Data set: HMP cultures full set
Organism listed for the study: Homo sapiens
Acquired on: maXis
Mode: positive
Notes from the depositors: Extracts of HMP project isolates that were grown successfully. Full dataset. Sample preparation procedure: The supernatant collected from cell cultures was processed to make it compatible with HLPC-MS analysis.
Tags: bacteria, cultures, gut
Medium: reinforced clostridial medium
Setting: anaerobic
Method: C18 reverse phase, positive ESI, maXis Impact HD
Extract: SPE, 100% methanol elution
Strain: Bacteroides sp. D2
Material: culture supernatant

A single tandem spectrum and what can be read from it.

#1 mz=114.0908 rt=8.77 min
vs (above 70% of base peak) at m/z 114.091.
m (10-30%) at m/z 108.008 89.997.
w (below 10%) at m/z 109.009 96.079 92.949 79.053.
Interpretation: Ion formula C6H12NO+; adduct and structure open. A better scan would help confirm this.
